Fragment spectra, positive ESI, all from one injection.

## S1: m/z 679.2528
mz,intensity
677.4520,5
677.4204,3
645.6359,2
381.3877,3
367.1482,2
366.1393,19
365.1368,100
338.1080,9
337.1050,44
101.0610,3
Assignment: Tentative formulas, best first: C40H39O10+ (score 0.17, explains 80%). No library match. Elutes at 9.3 min.

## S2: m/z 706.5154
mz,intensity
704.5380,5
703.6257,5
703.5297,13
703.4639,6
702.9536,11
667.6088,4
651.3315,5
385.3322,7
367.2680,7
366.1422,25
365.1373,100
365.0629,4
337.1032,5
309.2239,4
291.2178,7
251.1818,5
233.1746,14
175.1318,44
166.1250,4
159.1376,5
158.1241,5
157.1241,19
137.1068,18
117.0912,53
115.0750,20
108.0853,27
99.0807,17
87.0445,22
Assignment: Ion formula probably C41H73NO6P+. This ion alone may not settle the call. Elutes at 9.2 min.

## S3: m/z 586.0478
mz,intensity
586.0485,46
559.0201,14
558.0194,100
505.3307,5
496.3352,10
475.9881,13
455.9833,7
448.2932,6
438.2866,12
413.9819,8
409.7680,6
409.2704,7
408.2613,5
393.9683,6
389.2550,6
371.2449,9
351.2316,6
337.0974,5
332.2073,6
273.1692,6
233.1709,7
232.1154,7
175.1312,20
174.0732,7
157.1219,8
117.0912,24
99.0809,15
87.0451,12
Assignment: Losses from the precursor: C2H4 to 558.0194. Small ions: 87.0451 C4H7O2+. No formula scored well. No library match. Elutes at 10.3 min.

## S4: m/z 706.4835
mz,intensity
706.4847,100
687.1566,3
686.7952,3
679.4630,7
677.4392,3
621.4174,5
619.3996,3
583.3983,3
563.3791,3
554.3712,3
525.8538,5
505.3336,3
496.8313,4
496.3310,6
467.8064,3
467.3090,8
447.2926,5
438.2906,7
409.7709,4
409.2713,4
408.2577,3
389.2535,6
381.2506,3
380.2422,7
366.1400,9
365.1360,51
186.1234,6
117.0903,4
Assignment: Tentative formulas, best first: C40H69NO7P+ (score 0.15, explains 88%). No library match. Elutes at 11.6 min.

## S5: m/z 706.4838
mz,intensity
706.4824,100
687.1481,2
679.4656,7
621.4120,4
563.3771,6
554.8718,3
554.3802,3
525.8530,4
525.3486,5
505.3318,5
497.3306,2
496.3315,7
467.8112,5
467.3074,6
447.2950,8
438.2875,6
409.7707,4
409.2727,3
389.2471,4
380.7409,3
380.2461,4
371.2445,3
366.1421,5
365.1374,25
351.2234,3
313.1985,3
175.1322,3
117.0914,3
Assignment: Tentative formulas, best first: C40H69NO7P+ (score 0.19, explains 87%); C47H64NO4+ (score 0.08, explains 82%). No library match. Elutes at 11.6 min.

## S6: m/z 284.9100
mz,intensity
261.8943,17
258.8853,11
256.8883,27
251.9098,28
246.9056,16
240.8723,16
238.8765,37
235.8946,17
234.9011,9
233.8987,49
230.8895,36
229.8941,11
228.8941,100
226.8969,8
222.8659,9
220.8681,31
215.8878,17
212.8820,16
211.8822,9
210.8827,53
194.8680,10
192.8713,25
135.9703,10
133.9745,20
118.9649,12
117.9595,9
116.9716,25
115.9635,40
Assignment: Reads as inorganic or metal-containing ion. Elutes at 10.4 min.

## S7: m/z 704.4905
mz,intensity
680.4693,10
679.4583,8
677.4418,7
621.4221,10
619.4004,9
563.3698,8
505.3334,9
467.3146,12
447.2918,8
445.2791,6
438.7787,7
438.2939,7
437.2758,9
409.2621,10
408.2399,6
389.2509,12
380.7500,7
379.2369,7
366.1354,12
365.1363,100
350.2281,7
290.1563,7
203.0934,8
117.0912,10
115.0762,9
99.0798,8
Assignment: Tentative formulas, best first: C37H71NO9P+ (score 0.14, explains 83%). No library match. Elutes at 11.6 min.

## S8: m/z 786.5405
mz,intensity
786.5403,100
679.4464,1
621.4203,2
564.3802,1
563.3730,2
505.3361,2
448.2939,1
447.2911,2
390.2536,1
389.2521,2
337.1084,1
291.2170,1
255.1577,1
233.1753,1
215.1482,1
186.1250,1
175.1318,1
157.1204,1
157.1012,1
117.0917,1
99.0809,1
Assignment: Probably PC O-36:6, C44H78NO7P, as [M+Na]+. This ion alone may not settle the call. Elutes at 9.5 min.
Annotated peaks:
  99.0809 C6H11O+
  117.0917 C6H13O2+
  157.1012 C12H13+
  175.1318 C9H19O3+
  186.1250 C11H17NNa+
  233.1753 C12H25O4+
  786.5403 C44H78NNaO7P+ (precursor)

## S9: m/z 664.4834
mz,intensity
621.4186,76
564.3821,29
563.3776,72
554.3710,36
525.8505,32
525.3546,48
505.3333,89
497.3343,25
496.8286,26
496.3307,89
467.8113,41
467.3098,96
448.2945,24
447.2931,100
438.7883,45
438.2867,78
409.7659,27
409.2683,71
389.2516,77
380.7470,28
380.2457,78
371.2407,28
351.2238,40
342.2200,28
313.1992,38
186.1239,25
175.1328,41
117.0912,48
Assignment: Ion formula probably C35H71NO8P+. This ion alone may not settle the call. Elutes at 11.2 min.

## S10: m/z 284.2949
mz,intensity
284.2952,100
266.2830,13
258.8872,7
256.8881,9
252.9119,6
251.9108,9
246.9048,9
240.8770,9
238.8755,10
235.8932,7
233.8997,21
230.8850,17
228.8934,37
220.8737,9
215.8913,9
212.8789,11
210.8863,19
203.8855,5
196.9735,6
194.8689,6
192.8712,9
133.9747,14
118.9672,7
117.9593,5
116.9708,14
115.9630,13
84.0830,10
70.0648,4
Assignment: Composition C18H38NO+; not identified further. This scan alone may not settle the call. Much of the strong signal is not assigned to this ion. Elutes at 9.2 min.

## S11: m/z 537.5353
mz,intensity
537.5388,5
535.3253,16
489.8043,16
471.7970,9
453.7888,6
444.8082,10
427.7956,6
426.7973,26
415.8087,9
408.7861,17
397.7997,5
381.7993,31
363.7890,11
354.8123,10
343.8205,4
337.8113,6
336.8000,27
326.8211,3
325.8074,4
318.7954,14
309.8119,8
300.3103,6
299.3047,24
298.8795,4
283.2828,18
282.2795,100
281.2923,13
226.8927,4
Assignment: [M+H]+ of C34H68N2O2; a weak lead is N-[2-(hexadecanoylamino)ethyl]hexadecanamide, CCCCCCCCCCCCCCCC(=O)NCCNC(=O)CCCCCCCCCCCCCCC or something close to it. Much of the strong signal is not assigned to this ion. Elutes at 11.3 min.

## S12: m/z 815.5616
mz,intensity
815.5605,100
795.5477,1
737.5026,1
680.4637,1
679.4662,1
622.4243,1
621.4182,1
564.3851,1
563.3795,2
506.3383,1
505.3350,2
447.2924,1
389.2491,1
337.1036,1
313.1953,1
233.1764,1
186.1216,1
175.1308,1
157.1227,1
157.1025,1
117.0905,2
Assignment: Ion formula probably C46H81NaO8P+. This ion alone may not settle the call. Elutes at 9.8 min.
Annotated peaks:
  117.0905 C6H13O2+
  157.1025 C12H13+
  157.1227 C9H17O2+
  233.1764 C12H25O4+
  563.3795 C31H57NaO5P+
  815.5605 C46H81NaO8P+ (precursor)

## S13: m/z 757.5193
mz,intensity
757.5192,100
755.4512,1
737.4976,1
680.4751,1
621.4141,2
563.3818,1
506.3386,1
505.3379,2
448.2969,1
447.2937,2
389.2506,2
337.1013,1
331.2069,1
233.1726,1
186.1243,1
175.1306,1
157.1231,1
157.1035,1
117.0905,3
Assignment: Ion formula probably C42H75N2NaO6P+. This ion alone may not settle the call. Elutes at 9.3 min.
Annotated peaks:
  117.0905 C6H13O2+
  157.1231 C9H17O2+
  186.1243 C11H17NNa+
  757.5192 C42H75N2NaO6P+ (precursor)

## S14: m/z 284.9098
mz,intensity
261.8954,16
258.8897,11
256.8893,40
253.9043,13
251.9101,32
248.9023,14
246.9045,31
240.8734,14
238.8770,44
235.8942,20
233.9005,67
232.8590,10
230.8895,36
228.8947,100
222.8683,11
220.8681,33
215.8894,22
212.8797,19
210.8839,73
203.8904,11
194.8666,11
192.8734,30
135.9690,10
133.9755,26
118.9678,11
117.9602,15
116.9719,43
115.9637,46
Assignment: Reads as inorganic or metal-containing ion. Elutes at 11.5 min.

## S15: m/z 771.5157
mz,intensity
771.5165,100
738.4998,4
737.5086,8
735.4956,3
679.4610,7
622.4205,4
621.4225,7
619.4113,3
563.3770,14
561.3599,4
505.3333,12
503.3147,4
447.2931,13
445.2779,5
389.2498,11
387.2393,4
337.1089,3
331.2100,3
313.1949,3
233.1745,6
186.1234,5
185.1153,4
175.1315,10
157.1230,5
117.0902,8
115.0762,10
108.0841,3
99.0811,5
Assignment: Losses from the precursor: 2 H2O to 735.4956. No formula scored well. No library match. Elutes at 9.7 min.

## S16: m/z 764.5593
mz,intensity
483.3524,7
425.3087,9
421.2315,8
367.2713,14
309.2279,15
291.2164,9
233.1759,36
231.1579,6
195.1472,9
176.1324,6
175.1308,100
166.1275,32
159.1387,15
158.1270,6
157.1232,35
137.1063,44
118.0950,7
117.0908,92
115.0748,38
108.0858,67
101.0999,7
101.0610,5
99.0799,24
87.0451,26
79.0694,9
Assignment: Ion formula probably C44H79NO7P+. This scan alone may not settle the call. Elutes at 9.5 min.

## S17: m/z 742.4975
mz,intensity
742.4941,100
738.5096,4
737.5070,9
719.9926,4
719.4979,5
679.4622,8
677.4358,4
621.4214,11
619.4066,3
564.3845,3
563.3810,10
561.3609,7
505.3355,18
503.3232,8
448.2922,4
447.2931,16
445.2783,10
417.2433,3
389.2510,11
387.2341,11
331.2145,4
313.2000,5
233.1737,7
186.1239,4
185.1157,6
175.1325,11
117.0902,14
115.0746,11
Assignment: Tentative formulas, best first: C40H73NO9P+ (score 0.09, explains 88%). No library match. Elutes at 9.5 min.

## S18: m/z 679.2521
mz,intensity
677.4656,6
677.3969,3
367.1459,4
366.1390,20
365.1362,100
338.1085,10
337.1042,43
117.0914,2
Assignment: Tentative formulas, best first: C40H39O10+ (score 0.23, explains 79%). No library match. Elutes at 9.4 min.

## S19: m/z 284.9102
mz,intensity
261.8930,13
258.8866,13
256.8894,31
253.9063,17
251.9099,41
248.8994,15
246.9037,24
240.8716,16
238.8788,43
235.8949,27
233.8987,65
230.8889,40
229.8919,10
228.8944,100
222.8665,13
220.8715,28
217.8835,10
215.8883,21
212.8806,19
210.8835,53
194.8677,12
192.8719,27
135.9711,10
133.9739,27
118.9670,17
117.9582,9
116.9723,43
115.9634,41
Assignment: Reads as inorganic or metal-containing ion. Elutes at 11.0 min.

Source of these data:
Organism or sample type: Homo sapiens
Instrument: maXis
Preparation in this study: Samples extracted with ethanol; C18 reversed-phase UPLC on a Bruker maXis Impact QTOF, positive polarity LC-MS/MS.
Material: skin swab
Clinical group: healthy late preterm infant
Method: C18 RP-UPLC maXis Impact positive mode
MassIVE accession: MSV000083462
